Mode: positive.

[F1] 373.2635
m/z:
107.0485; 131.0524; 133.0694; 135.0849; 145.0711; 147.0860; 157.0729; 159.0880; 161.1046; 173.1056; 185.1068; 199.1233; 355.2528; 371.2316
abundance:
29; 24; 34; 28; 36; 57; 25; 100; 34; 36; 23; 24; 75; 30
Precursor loses H2O to 355.2528. Formula: undetermined. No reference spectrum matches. Observed at 4.0 min.

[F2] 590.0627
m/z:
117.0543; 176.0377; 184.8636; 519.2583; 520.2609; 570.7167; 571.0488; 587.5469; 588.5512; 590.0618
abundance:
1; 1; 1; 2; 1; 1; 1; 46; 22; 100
Reads as inorganic or metal-containing ion. A better scan would help confirm this. Estimated probability 0.78. Observed at 7.3 min.

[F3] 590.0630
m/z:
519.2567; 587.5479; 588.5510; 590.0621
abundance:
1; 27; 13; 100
Reads as inorganic or metal-containing ion. Estimated probability 0.80. Observed at 7.4 min.

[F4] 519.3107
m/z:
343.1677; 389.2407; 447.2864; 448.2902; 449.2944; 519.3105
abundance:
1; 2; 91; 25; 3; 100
Likely formula C31H44O5 ([M+Na]+, ion C31H44NaO5+). Likely class: Prenol lipids. A better scan would help confirm this. Estimated probability 0.73. Observed at 4.0 min.
Annotated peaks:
  519.3105: C31H44NaO5+ (precursor)
  447.2864: C28H40NaO3+ (loss of C3H4O2)

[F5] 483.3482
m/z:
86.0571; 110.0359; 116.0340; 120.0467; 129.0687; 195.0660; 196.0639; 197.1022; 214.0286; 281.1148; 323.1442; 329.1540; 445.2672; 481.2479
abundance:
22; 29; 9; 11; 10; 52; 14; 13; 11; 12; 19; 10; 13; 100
Tentative composition C31H47O4+. Much of the strong signal is not assigned to this ion. Observed at 4.0 min.

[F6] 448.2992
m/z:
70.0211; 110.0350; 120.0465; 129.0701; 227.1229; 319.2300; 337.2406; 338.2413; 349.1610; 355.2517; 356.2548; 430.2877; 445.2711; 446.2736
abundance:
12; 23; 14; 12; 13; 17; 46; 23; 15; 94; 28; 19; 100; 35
Precursor loses H2O to 430.2877. Fragments with one fitting formula: 129.0701 C10H9+. Formula: undetermined. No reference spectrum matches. Observed at 4.0 min.

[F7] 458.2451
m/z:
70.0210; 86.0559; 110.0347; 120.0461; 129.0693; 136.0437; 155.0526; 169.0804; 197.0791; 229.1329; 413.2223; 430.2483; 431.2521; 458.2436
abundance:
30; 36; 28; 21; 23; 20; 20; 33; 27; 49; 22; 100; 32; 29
Precursor loses CO to 430.2483, CH3NO to 413.2223. Fragments with one fitting formula: 129.0693 C10H9+, 110.0347 C4H4N3O+. Formula: undetermined. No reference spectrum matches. Observed at 3.0 min.

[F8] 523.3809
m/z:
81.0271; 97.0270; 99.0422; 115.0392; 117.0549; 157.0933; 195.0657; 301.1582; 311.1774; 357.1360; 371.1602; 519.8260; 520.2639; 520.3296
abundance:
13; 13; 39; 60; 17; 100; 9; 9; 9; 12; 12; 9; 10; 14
Fragments with one fitting formula: 117.0549 C5H9O3+, 115.0392 C5H7O3+. Formula: undetermined. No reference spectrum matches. Observed at 4.9 min.

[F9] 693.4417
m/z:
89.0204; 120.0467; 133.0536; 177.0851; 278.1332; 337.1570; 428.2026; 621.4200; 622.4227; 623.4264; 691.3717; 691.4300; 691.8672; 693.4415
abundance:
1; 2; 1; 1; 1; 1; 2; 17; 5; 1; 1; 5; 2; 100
Tentatively CCCCCCCCCCOCCOCCOCCOCCOCCOCCOCCOCCOCCOCCOCCC(=O)O or a related isomer (C33H66O13, [M+Na]+). Estimated probability 0.53. Observed at 4.6 min.

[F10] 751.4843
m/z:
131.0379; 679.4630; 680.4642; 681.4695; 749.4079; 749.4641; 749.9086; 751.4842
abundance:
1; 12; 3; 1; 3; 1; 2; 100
Candidate ion formulas, none certain: C42H73O7P2+ (74% of fragment height). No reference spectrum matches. Observed at 4.8 min.

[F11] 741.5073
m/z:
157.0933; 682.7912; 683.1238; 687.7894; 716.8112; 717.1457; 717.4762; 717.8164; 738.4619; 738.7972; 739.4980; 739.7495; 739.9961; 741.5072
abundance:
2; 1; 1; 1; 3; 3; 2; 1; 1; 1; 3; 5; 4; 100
Formula: undetermined. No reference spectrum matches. Observed at 7.2 min.

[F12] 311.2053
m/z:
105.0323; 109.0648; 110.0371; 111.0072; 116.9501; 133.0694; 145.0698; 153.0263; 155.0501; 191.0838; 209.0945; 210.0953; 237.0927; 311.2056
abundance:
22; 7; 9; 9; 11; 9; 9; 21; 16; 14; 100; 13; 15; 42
Fragments with one fitting formula: 111.0072 C5H3O3+, 109.0648 C7H9O+. Formula: undetermined. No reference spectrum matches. Observed at 4.3 min.

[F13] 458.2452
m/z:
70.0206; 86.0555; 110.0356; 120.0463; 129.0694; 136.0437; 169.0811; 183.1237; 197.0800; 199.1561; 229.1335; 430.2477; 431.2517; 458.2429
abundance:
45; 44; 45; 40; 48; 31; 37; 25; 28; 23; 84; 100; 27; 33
Precursor loses CO to 430.2477. Fragments with one fitting formula: 129.0694 C10H9+. Formula: undetermined. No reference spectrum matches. Observed at 3.1 min.

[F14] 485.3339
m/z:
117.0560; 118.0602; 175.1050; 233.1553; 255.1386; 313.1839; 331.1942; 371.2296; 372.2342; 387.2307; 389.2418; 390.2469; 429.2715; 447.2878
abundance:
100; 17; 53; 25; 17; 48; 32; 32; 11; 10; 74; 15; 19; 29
Precursor loses C4H8 to 429.2715. Formula: undetermined. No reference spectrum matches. Observed at 5.5 min.

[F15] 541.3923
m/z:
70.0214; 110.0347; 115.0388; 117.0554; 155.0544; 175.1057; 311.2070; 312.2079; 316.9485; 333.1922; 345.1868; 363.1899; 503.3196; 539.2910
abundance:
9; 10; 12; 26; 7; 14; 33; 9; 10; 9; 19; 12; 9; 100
Fragments with one fitting formula: 117.0554 C5H9O3+, 115.0388 C5H7O3+, 110.0347 C4H4N3O+. Formula: undetermined. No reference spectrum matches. Observed at 4.2 min.

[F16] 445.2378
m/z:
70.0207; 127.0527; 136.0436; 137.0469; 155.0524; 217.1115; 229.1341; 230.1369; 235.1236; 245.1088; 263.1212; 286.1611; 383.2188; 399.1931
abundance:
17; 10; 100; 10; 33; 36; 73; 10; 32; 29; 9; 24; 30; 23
Probably not a sample metabolite as such: magnesium adduct ion, MgC17H38N2O8Na+. Estimated probability 0.53. Observed at 3.4 min.

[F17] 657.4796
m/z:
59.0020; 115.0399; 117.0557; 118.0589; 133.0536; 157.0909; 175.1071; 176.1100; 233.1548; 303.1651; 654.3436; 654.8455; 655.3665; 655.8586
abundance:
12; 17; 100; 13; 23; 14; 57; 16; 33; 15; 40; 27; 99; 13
Formula: undetermined. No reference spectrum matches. Observed at 4.6 min.

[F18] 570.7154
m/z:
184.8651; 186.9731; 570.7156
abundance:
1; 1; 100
Reads as inorganic or metal-containing ion. A better scan would help confirm this. Estimated probability 0.78. Observed at 7.2 min.

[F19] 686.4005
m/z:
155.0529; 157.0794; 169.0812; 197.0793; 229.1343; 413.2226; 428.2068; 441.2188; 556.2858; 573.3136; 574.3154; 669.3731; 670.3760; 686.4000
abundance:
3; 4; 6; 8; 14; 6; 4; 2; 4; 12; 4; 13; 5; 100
Precursor loses NH3 to 669.3731. Formula: undetermined. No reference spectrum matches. Observed at 3.0 min.

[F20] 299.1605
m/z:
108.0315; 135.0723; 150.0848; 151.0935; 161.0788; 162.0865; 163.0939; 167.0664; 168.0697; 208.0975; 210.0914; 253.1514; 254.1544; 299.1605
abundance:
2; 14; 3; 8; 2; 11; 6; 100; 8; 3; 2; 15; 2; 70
Candidate ion formulas, none certain: C14H23N2O5+ (38% of fragment height). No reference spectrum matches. Observed at 3.4 min.

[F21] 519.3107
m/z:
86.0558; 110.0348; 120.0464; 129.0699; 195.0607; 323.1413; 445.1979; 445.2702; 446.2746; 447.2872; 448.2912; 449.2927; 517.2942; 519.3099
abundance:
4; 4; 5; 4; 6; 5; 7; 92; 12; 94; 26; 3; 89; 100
Likely formula C31H44O5 ([M+Na]+, ion C31H44NaO5+). Estimated probability 0.78. Observed at 4.0 min.
Annotated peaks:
  519.3099: C31H44NaO5+ (precursor)
  445.2702: C28H38NaO3+ (loss of C3H6O2)
  129.0699: C10H9+

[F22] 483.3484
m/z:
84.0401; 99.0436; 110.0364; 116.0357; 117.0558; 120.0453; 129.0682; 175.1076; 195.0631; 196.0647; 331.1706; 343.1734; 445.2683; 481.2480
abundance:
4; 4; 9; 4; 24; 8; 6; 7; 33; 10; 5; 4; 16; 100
Tentative composition C31H47O4+. A better scan would help confirm this. Much of the strong signal is not assigned to this ion. Observed at 4.0 min.

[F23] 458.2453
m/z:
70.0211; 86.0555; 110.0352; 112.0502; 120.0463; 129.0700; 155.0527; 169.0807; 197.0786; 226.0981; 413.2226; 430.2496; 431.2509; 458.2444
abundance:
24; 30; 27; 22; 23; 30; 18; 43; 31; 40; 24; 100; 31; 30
Precursor loses CO to 430.2496, CH3NO to 413.2226. Fragments with one fitting formula: 129.0700 C10H9+, 112.0502 C4H6N3O+. Formula: undetermined. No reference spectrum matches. Observed at 3.0 min.

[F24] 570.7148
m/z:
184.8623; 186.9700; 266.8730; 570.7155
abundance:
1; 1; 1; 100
Reads as inorganic or metal-containing ion. Estimated probability 0.80. Observed at 7.2 min.

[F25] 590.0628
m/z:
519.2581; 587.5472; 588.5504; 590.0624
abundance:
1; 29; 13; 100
Reads as inorganic or metal-containing ion. Estimated probability 0.80. Observed at 7.4 min.

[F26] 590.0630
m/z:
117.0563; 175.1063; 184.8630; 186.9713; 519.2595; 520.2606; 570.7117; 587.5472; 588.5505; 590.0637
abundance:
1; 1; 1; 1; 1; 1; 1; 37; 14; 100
Reads as inorganic or metal-containing ion. A better scan would help confirm this. Estimated probability 0.78. Observed at 7.3 min.

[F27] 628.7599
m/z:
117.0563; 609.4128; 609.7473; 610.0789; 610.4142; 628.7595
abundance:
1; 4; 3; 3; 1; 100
Reads as inorganic or metal-containing ion. A better scan would help confirm this. Estimated probability 0.78. Observed at 7.6 min.

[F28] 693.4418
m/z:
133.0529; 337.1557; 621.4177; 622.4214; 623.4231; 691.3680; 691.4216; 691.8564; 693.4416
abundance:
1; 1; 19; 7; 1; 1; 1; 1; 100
Likely CCCCCCCCCCOCCOCCOCCOCCOCCOCCOCCOCCOCCOCCOCCC(=O)O or a close isomer (C33H66O13, [M+Na]+). Estimated probability 0.71. Observed at 4.6 min.

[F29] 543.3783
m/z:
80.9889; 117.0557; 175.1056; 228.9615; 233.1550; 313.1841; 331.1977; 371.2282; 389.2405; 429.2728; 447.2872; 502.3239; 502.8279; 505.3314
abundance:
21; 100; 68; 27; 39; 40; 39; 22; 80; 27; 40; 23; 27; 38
Formula: undetermined. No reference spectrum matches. Observed at 5.8 min.

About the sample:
Organism: Paenibacillus
Acquired on: impact HD
Material: bacterial culture extract
Medium: BHI
Time: 96 h
Treatment: no additive
Dataset: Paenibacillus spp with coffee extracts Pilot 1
Tags: Paenibacillus, Coffee
